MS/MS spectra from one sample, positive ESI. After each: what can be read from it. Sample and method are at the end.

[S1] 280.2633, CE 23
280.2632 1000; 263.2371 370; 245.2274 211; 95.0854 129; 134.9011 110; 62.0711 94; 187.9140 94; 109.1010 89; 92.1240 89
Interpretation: Ion formula C18H34NO+; adduct and structure open. Retention time: 131 s.

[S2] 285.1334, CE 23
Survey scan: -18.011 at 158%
267.1223 1000 = C14H19O5+; 285.1297 150; 186.8736 141; 240.7615 126; 107.0483 124 = C7H7O+; 181.0528 121; 256.0540 118; 66.0307 116
Interpretation: Ion C14H21O6+, likely [M+H]+ of C14H20O6; structure open. This scan alone may not settle the call. (p = 0.92). Retention time: 133 s.
Chance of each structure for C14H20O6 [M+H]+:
- 0.19 O=C(CCc1ccc(O)cc1)OCC(CO)(CO)CO (in silico)
- 0.81 not listed

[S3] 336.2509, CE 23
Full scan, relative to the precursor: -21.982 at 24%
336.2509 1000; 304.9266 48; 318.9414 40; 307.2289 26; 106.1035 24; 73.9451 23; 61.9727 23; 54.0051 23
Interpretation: Best ion formula, uncertain: C18H35NNaO3+. This ion alone may not settle the call. Retention time: 135 s.

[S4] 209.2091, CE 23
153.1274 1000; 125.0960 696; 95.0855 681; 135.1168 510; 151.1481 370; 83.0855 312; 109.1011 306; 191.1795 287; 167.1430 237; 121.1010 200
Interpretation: Best ion formula, uncertain: C14H26N+. What was isolated is the M+1 isotope of that ion. (p = 0.83) The spectrum may be mixed. Retention time: 136 s.

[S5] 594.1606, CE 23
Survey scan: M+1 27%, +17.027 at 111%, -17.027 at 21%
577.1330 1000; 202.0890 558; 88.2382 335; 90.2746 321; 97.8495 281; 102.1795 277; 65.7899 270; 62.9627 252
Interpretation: Best ion formula, uncertain: C30H28NO12+. This scan alone may not settle the call. Some main peaks are unassigned, so the spectrum may be mixed. Retention time: 137 s.

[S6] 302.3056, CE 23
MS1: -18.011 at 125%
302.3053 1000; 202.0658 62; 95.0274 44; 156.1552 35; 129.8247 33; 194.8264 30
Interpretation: Best ion formula, uncertain: C18H40NO2+. Retention time: 141 s.

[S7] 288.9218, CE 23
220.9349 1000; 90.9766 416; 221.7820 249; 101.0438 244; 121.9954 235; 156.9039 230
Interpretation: Reads as inorganic or metal-containing ion. (p = 0.65). Retention time: 143 s.

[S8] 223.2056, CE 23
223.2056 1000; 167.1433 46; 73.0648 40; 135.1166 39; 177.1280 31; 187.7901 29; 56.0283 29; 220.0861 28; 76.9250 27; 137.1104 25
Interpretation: Best ion formula, uncertain: C15H27O+. The spectrum may be mixed. Retention time: 144 s.

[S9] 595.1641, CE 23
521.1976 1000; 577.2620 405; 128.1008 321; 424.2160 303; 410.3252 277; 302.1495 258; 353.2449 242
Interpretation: Best ion formula, uncertain: C30H28NO12+. What was isolated is the M+1 isotope of that ion. The spectrum may be mixed. Retention time: 152 s.

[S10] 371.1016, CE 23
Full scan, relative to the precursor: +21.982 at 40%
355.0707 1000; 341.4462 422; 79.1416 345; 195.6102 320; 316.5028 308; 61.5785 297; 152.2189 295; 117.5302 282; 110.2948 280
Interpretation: Reads as siloxane background ion. This scan alone may not settle the call. (p = 0.93). Retention time: 155 s.

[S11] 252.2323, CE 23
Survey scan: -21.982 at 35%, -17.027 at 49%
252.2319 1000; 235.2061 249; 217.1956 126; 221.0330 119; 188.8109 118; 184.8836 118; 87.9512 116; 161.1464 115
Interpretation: Best ion formula, uncertain: C16H30NO+. Retention time: 156 s.

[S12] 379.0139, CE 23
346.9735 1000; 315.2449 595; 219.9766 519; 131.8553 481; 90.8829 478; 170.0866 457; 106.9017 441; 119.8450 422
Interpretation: Reads as inorganic or metal-containing ion. (p = 0.65). Retention time: 157 s.

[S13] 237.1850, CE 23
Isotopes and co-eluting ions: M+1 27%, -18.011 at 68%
237.1856 1000 = C15H25O2+ precursor; 123.1160 88 = C9H15+; 86.9084 75
Interpretation: Ion C15H25O2+, likely [M+H]+ of C15H24O2; structure open. This scan alone may not settle the call. (p = 0.80). Retention time: 159 s.

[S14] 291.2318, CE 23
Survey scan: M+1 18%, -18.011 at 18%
291.2318 1000 = C19H31O2+ precursor; 221.1533 200 = C14H21O2+; 276.9862 109; 115.0403 23; 263.2451 23; 56.9723 22
Interpretation: Best ion formula, uncertain: C19H31O2+. (p = 0.75). Retention time: 163 s.

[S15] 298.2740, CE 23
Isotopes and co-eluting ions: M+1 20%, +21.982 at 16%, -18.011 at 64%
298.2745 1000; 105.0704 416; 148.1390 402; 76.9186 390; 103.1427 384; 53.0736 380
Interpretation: Ion formula C18H36NO2+; adduct and structure open. Retention time: 166 s.

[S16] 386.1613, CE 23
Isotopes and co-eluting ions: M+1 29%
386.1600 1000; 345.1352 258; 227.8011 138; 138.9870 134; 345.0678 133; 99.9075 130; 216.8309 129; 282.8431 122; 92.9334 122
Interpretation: Best ion formula, uncertain: C22H20N5O2+. This scan alone may not settle the call. Retention time: 173 s.

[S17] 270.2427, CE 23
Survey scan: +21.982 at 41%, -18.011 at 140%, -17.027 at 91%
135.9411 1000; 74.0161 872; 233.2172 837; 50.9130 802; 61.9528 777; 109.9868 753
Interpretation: Best ion formula, uncertain: C16H32NO2+. Some main peaks are unassigned, so the spectrum may be mixed. Retention time: 173 s.

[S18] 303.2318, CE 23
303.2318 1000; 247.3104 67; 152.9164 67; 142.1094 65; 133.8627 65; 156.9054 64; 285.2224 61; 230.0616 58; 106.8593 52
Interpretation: Ion C20H31O2+, likely [M+H]+ of C20H30O2; structure open. Retention time: 174 s.

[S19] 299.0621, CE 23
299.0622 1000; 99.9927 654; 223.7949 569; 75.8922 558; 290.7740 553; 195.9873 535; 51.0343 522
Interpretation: Reads as inorganic or metal-containing ion. (p = 0.65) The spectrum may be mixed. Retention time: 180 s.

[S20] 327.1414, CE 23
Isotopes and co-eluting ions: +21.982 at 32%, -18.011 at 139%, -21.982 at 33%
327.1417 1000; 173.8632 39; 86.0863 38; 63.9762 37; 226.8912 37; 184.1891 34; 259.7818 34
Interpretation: Best ion formula, uncertain: C14H24NaO7+. This ion alone may not settle the call. Retention time: 191 s.

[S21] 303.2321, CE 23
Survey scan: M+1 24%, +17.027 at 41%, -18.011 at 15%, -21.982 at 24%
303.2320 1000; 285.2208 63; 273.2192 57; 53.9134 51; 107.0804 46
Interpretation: Best ion formula, uncertain: C20H31O2+. Retention time: 195 s.

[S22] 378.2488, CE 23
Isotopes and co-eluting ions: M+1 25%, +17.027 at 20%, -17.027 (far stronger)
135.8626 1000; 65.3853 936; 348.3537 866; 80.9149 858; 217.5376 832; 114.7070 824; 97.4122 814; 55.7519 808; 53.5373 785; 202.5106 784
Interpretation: Best ion formula, uncertain: C18H36NO7+. This ion alone may not settle the call. Some main peaks are unassigned, so the spectrum may be mixed. Retention time: 195 s.

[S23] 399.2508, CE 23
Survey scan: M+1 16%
199.0730 1000 = C6H16O5P+; 299.1620 473 = C12H28O6P+ from *OP(=O)(OCCOCCCC)OCCOCCCC; 57.0699 138 = C4H9+ from *CCCC; 399.2494 115 = C18H40O7P+ precursor; 101.0960 107 = C6H13O+ from *CCOCCCC; 220.2217 94; 284.7969 93; 246.8098 80; 372.8588 80; 328.2805 79
Interpretation: [M+H]+ of C18H39O7P, probably Tri(butoxyethyl)phosphate, CCCCOCCOP(=O)(OCCOCCCC)OCCOCCCC. Class: Organic phosphoric acids and derivatives. (p = 0.90). Retention time: 201 s.
Chance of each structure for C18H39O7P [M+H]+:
- 0.90 Tri(butoxyethyl)phosphate, CCCCOCCOP(=O)(OCCOCCCC)OCCOCCCC
- 0.10 not listed

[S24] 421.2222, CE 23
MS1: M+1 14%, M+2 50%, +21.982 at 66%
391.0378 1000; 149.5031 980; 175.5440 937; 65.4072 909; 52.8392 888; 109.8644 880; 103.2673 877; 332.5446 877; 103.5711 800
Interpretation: Best ion formula, uncertain: C23H33O7+. This ion alone may not settle the call. Some main peaks are unassigned, so the spectrum may be mixed. Retention time: 201 s.

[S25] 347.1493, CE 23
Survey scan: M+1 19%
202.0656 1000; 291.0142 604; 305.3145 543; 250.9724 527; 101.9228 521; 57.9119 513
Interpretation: Best ion formula, uncertain: C19H23O6+. This scan alone may not settle the call. Some main peaks are unassigned, so the spectrum may be mixed. Retention time: 203 s.

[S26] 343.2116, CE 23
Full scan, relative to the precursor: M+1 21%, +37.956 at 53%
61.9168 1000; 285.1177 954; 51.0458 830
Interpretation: Best ion formula, uncertain: C18H31O6+. This ion alone may not settle the call. Retention time: 204 s.

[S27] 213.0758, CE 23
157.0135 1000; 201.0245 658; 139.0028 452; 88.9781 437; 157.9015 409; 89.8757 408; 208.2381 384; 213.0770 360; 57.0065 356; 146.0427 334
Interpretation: Best ion formula, uncertain: C10H13O5+. This spectrum alone may not be enough to confirm it. Some main peaks are unassigned, so the spectrum may be mixed. Retention time: 204 s.

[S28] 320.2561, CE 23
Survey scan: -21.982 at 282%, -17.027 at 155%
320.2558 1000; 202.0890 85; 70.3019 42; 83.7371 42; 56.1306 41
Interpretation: Ion formula C18H35NNaO2+; adduct and structure open. This ion alone may not settle the call. Retention time: 206 s.

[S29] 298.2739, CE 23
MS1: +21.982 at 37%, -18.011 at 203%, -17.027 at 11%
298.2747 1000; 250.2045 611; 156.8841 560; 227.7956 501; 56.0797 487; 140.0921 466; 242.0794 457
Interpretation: Best ion formula, uncertain: C18H36NO2+. Some main peaks are unassigned, so the spectrum may be mixed. Retention time: 209 s.

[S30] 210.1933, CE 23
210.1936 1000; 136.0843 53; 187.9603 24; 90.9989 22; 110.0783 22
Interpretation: Best ion formula, uncertain: C14H25O+. What was isolated is the M+1 isotope of that ion. Retention time: 210 s.

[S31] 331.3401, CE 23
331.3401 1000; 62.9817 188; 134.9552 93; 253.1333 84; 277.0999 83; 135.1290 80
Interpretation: Best ion formula, uncertain: C20H44NO2+. What was isolated is the M+1 isotope of that ion. The spectrum may be mixed. Retention time: 212 s.

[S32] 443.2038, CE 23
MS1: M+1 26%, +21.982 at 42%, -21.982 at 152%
443.2039 1000 = C23H32NaO7+ precursor; 369.1309 507 = C19H22NaO6+; 189.9726 59; 65.8908 54; 252.9749 53; 234.8595 52; 96.9413 51; 269.8274 49; 268.6997 49; 272.0714 49
Interpretation: Best ion formula, uncertain: C23H32NaO7+. This scan alone may not settle the call. (p = 0.70). Retention time: 213 s.
Chance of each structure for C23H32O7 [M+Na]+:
- 0.13 CC(C)COC(=O)C1C(=O)CC(C)(O)C(C(=O)OCC(C)C)C1c1ccc(O)cc1
- 0.04 CC(C)COC(=O)C1C(=O)CC(C)(O)C(C(=O)OCC(C)C)C1c1cccc(O)c1
- 0.83 not listed

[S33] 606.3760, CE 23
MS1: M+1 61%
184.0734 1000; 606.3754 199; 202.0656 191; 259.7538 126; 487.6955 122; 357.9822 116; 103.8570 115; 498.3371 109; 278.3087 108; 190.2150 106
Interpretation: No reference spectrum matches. Ranked ion formulas (unconfirmed): C30H57NO9P+ (score 0.27, explains 32%). Retention time: 218 s.

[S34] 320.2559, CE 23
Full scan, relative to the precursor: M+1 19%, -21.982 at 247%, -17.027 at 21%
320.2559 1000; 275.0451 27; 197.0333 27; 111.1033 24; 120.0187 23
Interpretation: Ion formula C18H35NNaO2+; adduct and structure open. This ion alone may not settle the call. Retention time: 229 s.

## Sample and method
Source: Homo sapiens
MS platform: Thermo Orbitrap Exploris 240
This injection: time: 72 hours post infection; treatment: mock infection; strain: HFF-hTERT fibroblasts; material: cultured fibroblast cells; infection status: Uninfected; sample source: Primary human fibroblast cells (HFF)
Dataset: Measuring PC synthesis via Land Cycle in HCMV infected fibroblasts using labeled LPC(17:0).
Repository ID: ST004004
